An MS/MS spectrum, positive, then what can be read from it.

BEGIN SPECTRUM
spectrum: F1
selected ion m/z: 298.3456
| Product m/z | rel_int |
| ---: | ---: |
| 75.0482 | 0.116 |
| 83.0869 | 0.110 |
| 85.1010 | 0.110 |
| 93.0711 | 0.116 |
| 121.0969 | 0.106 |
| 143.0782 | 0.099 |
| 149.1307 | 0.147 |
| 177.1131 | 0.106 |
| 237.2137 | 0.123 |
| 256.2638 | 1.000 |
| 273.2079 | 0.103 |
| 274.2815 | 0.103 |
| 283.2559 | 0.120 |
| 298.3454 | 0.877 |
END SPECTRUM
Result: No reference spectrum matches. No formula scored well. By mass alone: 93.0711 C7H9+, 85.1010 C6H13+. Observed at 9.3 min.

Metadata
Organism or sample type: Mus musculus
Mass spectrometer: maXis
Preparation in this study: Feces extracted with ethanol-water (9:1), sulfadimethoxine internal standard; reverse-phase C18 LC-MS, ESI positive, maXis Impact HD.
Health: NASH driven HCC, TGFbrko
Treatment: high-fat diet
Antibiotics: none
Material: feces
Time: 5 months
Method: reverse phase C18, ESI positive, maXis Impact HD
Strain: FVB
Extract: ethanol-water (9:1)
Dataset: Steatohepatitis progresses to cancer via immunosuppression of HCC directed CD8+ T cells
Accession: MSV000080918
